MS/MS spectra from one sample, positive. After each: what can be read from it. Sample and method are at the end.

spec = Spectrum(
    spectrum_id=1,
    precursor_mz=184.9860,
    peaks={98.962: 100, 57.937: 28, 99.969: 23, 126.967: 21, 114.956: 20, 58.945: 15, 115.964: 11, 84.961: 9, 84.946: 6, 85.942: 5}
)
Likely inorganic or metal-containing ion. Estimated probability 0.80. It comes off at 14.1 min.

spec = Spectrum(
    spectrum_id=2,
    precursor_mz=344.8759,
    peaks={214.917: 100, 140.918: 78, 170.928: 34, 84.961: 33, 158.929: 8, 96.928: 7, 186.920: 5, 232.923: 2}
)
Likely inorganic or metal-containing ion. Estimated probability 0.80. It comes off at 14.1 min.

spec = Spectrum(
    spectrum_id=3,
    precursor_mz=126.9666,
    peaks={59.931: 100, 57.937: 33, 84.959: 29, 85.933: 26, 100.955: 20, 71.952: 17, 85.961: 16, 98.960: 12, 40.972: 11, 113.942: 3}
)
Likely inorganic or metal-containing ion. Estimated probability 0.80. It comes off at 14.2 min.

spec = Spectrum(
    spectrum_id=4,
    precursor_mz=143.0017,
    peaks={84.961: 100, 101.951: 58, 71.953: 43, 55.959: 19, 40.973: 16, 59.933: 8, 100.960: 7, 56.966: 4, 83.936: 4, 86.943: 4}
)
Likely inorganic or metal-containing ion. Estimated probability 0.80. It comes off at 14.2 min.

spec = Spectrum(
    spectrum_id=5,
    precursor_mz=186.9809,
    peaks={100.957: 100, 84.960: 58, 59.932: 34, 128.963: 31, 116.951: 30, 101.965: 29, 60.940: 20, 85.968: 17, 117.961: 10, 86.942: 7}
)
Likely inorganic or metal-containing ion. Estimated probability 0.80. It comes off at 14.2 min.

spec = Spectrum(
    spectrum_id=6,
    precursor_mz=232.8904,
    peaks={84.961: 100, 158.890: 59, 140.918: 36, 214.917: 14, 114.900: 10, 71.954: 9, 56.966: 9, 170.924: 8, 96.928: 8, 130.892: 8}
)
Likely inorganic or metal-containing ion. Estimated probability 0.80. It comes off at 14.2 min.

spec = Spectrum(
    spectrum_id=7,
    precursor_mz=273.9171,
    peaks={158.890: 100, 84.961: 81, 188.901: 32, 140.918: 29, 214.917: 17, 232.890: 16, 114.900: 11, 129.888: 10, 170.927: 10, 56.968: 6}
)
Likely inorganic or metal-containing ion. Estimated probability 0.80. It comes off at 14.2 min.

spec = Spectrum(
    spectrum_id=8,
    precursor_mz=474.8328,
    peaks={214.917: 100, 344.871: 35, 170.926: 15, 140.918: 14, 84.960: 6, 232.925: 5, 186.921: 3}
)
Likely inorganic or metal-containing ion. Estimated probability 0.80. It comes off at 14.2 min.

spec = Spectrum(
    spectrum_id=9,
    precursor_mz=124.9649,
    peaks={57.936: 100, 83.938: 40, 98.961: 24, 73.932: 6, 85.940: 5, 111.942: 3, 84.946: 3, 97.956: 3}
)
Likely inorganic or metal-containing ion. Estimated probability 0.80. It comes off at 14.2 min.

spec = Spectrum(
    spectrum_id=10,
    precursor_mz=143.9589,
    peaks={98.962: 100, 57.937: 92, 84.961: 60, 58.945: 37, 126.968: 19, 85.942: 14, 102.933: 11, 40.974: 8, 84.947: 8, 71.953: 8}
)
Likely inorganic or metal-containing ion. Estimated probability 0.80. It comes off at 14.2 min.

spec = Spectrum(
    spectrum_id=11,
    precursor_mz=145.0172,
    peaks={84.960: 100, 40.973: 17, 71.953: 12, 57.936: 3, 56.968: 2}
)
Likely inorganic or metal-containing ion. Estimated probability 0.80. It comes off at 14.2 min.

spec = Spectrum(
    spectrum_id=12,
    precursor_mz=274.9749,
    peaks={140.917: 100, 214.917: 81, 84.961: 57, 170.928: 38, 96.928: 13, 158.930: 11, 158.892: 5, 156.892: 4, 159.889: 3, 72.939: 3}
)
Likely inorganic or metal-containing ion. Estimated probability 0.80. It comes off at 14.2 min.

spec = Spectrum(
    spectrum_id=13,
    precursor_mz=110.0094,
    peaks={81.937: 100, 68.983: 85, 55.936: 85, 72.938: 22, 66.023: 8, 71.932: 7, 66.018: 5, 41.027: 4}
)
Likely inorganic or metal-containing ion. Estimated probability 0.80. It comes off at 14.2 min.

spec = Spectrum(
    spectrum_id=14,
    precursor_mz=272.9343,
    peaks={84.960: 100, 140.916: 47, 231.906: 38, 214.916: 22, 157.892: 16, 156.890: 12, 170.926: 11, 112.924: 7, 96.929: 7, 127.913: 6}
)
Likely inorganic or metal-containing ion. Estimated probability 0.80. It comes off at 14.2 min.

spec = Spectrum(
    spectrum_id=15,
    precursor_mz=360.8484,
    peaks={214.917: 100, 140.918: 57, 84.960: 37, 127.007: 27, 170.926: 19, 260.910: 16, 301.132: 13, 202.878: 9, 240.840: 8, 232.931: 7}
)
Likely inorganic or metal-containing ion. Estimated probability 0.80. It comes off at 14.2 min.

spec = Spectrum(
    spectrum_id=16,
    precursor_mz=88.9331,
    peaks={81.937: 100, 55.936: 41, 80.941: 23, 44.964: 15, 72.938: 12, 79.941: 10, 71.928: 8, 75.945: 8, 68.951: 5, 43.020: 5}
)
Likely inorganic or metal-containing ion. Estimated probability 0.80. It comes off at 14.2 min.

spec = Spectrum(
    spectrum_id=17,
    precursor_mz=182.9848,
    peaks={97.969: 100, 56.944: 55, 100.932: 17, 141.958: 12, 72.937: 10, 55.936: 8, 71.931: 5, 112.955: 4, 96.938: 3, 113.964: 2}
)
Reads as iron adduct ion (FeC5H7N2O2+). Estimated probability 0.81. It comes off at 14.2 min.

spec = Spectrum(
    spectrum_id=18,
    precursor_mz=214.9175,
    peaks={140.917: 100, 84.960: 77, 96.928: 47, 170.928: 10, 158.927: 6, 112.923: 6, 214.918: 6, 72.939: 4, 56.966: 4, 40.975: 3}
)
Likely inorganic or metal-containing ion. Estimated probability 0.80. It comes off at 14.2 min.

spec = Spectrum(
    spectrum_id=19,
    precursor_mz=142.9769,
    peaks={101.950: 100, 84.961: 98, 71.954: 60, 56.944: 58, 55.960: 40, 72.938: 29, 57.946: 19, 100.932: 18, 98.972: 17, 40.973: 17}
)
Likely inorganic or metal-containing ion. Estimated probability 0.80. It comes off at 14.2 min.

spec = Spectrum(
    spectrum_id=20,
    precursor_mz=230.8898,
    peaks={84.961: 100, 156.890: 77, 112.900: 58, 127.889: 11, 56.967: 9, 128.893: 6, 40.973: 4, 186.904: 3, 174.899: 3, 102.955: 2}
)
Likely inorganic or metal-containing ion. Estimated probability 0.80. It comes off at 14.2 min.

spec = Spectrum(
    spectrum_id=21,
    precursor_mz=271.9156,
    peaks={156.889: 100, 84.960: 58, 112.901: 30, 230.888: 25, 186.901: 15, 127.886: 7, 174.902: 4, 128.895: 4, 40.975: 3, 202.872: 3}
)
Likely inorganic or metal-containing ion. Estimated probability 0.80. It comes off at 14.2 min.

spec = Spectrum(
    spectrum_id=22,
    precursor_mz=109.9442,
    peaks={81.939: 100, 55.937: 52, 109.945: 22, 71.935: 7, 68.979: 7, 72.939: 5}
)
Likely inorganic or metal-containing ion. Estimated probability 0.80. It comes off at 14.2 min.

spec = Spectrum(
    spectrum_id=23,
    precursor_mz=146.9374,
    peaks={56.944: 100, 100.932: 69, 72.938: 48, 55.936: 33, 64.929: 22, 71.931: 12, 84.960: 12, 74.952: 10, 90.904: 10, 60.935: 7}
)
Likely inorganic or metal-containing ion. Estimated probability 0.80. It comes off at 14.2 min.

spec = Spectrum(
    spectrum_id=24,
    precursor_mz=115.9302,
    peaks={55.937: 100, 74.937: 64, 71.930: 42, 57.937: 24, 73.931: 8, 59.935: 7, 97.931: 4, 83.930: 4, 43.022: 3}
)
Likely inorganic or metal-containing ion. Estimated probability 0.80. It comes off at 14.2 min.

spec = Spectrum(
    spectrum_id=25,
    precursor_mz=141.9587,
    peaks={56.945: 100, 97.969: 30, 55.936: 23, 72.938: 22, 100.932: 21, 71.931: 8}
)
Likely inorganic or metal-containing ion. Estimated probability 0.80. It comes off at 14.2 min.

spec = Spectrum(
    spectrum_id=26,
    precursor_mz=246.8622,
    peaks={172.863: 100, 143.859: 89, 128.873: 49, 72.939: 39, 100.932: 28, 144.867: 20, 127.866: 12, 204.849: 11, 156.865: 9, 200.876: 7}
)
Likely inorganic or metal-containing ion. Estimated probability 0.80. It comes off at 14.2 min.

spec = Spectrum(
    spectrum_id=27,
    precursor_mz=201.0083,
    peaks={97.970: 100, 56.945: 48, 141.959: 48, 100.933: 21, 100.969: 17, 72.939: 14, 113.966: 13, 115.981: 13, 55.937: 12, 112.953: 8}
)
Likely inorganic or metal-containing ion. Estimated probability 0.80. It comes off at 14.3 min.

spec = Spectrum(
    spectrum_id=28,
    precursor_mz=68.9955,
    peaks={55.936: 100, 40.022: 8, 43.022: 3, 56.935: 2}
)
Likely inorganic or metal-containing ion. Estimated probability 0.80. It comes off at 14.3 min.

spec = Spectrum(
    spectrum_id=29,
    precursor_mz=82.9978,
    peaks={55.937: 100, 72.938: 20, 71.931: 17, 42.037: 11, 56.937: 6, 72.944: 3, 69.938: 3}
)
Likely inorganic or metal-containing ion. Estimated probability 0.80. It comes off at 14.3 min.

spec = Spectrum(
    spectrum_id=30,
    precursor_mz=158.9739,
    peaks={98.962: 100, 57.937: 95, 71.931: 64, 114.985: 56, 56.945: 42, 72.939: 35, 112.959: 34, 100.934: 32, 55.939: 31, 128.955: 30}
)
Likely inorganic or metal-containing ion. Estimated probability 0.80. It comes off at 14.3 min.

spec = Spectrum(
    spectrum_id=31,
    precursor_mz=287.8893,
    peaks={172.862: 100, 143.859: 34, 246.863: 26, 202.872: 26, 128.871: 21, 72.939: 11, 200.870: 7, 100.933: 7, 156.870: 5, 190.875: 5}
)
Likely inorganic or metal-containing ion. Estimated probability 0.80. It comes off at 14.3 min.

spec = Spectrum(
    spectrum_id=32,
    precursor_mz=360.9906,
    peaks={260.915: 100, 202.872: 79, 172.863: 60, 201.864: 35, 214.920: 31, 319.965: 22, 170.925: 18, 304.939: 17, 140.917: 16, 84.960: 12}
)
Likely inorganic or metal-containing ion. Estimated probability 0.80. It comes off at 14.3 min.

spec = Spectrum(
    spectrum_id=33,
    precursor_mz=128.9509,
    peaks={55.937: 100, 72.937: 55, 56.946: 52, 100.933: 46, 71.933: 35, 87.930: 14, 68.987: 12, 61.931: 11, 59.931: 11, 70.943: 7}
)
Likely inorganic or metal-containing ion. Estimated probability 0.80. It comes off at 14.3 min.

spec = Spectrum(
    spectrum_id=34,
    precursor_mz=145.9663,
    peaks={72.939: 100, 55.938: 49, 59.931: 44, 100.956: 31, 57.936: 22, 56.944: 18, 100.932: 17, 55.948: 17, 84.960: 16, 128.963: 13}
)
Likely inorganic or metal-containing ion. Estimated probability 0.80. It comes off at 14.3 min.

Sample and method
Source given for the study: unidentified soil organisms
Acquired on: TripleTOF 5600
Study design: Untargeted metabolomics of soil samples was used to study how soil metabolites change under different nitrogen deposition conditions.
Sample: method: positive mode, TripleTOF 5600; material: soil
Project: Nitrogen deposition soil samples
